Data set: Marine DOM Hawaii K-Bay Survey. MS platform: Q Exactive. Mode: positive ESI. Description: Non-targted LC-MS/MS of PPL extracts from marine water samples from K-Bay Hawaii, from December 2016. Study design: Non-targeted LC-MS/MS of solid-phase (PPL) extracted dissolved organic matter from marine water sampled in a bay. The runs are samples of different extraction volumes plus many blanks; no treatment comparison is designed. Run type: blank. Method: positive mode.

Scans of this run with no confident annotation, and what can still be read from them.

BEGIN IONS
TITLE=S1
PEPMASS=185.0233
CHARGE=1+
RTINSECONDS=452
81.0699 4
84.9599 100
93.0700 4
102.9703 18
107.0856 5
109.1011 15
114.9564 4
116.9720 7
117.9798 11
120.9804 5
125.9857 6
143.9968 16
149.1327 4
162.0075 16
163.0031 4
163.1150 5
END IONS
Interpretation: Probably not a sample metabolite as such: calcium adduct ion, CaC5H9N2O3+. This scan alone may not settle the call.

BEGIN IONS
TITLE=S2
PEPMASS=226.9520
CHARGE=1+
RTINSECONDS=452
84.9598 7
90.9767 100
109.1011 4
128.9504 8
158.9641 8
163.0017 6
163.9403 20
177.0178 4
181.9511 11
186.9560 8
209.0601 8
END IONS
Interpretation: Reads as inorganic or metal-containing ion.

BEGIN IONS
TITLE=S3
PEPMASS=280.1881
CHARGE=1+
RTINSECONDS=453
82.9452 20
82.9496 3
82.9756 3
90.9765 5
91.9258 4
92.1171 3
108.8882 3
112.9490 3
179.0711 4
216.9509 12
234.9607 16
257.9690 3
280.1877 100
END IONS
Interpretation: Ion formula probably C14H27NNaO3+. Another ion of the same compound would help confirm this.

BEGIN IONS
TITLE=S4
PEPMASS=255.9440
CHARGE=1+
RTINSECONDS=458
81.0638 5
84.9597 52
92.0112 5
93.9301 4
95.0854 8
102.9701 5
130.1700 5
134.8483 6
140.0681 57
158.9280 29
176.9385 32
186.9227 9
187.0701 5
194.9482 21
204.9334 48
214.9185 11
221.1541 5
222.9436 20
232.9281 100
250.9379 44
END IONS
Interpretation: Reads as inorganic or metal-containing ion.

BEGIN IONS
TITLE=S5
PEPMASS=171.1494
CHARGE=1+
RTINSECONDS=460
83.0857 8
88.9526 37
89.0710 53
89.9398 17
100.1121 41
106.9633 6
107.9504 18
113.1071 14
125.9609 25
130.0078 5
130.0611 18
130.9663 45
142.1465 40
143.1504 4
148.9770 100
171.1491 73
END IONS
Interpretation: C9H19N2O+; most likely C9H18N2O as [M+H]+. No structure assigned. Much of the strong signal is not assigned to this ion.

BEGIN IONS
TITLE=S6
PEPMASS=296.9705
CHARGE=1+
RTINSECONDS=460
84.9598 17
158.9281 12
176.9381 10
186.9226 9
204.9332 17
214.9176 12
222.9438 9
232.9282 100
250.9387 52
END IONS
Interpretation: Reads as inorganic or metal-containing ion.

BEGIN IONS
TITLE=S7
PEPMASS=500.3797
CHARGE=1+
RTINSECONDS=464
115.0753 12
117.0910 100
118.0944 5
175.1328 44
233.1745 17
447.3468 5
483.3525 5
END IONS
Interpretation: Likely PPG (8), CC(O)COC(C)COC(C)COC(C)COC(C)COC(C)COC(C)COC(C)CO (C24H50O9, [M+NH4]+).
Possible structures for C24H50O9 [M+NH4]+ (probability): 76% PPG (8), CC(O)COC(C)COC(C)COC(C)COC(C)COC(C)COC(C)COC(C)CO; 5% OCCCOCCCOCCCOCCCOCCCOCCCOCCCOCCCO; 4% CC(O)COC(C)COC(C)COC(C)COCC(C)OCC(C)OCC(C)OCC(C)O; 15% none of these
Peaks: 115.0753 C6H11O2+; 117.0910 C6H13O2+; 175.1328 C9H19O3+; 233.1745 C12H25O4+; 483.3525 C24H51O9+ loss of NH3

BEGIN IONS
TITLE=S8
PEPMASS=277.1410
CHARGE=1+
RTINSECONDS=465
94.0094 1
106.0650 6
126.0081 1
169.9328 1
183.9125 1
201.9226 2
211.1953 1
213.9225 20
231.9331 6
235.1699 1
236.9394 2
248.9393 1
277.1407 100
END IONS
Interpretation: Reads as inorganic or metal-containing ion.

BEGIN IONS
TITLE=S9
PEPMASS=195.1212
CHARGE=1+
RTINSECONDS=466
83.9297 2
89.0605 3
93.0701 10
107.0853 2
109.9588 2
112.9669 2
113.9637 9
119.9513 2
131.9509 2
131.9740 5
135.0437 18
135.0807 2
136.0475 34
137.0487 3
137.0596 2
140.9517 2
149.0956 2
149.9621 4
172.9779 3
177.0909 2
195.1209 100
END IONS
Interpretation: Ion formula probably C11H16NO2+. What was isolated is the M+1 isotope of that ion.

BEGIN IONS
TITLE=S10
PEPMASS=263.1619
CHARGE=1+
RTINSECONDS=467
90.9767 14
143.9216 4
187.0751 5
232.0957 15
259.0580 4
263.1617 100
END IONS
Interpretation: Ion formula probably C14H24NaO3+. Another ion of the same compound would help confirm this.

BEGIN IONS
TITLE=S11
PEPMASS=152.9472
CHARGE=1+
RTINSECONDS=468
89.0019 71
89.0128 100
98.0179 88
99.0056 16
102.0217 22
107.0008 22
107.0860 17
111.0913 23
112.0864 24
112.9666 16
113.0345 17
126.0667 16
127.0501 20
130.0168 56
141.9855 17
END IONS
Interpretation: Not annotated.

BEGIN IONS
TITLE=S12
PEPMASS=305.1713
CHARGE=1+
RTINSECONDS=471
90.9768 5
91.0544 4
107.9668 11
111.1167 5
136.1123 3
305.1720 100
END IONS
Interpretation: Low-mass fragments fit 136.1123 C9H14N+, 111.1167 C8H15+, 91.0544 C7H7+. Commonly read as 91.0544 (benzyl or tropylium), though other structures fit.

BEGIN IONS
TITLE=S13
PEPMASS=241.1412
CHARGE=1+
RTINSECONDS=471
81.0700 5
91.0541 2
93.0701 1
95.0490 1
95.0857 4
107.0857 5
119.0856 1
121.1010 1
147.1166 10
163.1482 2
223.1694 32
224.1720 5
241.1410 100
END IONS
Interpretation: Unassigned.

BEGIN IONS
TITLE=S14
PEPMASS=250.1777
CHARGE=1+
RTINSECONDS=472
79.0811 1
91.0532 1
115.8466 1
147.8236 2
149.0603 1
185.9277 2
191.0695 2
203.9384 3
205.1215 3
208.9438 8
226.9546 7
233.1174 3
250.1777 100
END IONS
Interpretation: Composition C13H25NNaO2+; not identified further. Another ion of the same compound would help confirm this.

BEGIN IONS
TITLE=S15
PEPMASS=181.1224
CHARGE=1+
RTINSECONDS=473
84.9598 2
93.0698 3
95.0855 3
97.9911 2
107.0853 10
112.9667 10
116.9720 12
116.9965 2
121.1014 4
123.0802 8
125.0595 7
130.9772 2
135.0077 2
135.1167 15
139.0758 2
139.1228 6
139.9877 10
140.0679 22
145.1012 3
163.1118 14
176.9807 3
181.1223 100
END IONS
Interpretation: Likely Dihydroactinidiolide, CC1(C)CCCC2(C)OC(=O)C=C12 (C11H16O2, [M+H]+).
Possible structures for C11H16O2 [M+H]+ (probability): 82% Dihydroactinidiolide, CC1(C)CCCC2(C)OC(=O)C=C12; 18% none of these
Peaks: 93.0698 C7H9+ loss of C4H8O2; 95.0855 C7H11+ loss of C4H6O2; 107.0853 C8H11+ loss of C3H6O2; 121.1014 C9H13+ loss of C2H4O2; 123.0802 C8H11O+ loss of C3H6O; 125.0595 C7H9O2+ loss of C4H8; 135.1167 C10H15+ loss of CH2O2; 139.0758 C8H11O2+ loss of C3H6; 145.1012 C11H13+ loss of 2 H2O; 163.1118 C11H15O+ loss of H2O; 181.1223 C11H17O2+ precursor

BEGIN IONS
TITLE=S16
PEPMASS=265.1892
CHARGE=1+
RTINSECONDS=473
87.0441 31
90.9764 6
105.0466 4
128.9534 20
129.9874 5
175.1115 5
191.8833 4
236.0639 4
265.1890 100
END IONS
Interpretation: Ion formula probably C13H26N2NaO2+. Another ion of the same compound would help confirm this.

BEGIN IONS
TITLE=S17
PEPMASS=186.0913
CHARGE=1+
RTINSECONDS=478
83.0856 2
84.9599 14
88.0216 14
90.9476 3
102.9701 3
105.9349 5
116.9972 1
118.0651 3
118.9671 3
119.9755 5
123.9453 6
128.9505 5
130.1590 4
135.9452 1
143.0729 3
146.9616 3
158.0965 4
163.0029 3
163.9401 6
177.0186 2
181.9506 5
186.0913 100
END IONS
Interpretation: Ion formula probably C12H12NO+. Another ion of the same compound would help confirm this.

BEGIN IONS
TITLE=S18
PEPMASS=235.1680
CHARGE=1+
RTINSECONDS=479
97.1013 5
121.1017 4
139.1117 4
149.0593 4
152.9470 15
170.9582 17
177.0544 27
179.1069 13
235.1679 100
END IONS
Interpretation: Composition C15H23O2+; not identified further. This scan alone may not settle the call.

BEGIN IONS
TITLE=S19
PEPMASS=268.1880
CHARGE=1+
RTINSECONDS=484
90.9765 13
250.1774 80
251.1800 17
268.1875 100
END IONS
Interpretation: Candidate ion formulas, none certain: C10H26N3O5+ (50% of fragment height). Precursor loses H2O to 250.1774.

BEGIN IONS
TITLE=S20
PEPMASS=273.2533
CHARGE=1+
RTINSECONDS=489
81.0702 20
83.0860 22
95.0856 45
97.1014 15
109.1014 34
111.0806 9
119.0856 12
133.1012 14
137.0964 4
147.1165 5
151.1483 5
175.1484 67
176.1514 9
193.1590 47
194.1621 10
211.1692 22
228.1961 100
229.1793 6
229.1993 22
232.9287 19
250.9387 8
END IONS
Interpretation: Candidate ion formulas, none certain: C15H33N2O2+ (56% of fragment height). Precursor loses C2H7N to 228.1961. Low-mass fragments fit 97.1014 C7H13+, 83.0860 C6H11+.

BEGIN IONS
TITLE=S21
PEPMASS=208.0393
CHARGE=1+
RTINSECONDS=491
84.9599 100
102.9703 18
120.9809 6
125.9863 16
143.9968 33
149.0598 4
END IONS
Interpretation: Probably not a sample metabolite as such: calcium adduct ion, CaC7H10N3O2+.

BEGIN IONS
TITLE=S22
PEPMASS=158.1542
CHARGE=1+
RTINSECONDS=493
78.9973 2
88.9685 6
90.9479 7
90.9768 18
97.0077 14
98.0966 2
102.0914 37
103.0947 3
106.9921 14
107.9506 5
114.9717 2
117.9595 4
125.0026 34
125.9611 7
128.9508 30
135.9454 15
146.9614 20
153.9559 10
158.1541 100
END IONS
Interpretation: Ion formula probably C9H20NO+. Much of the strong signal is not assigned to this ion.
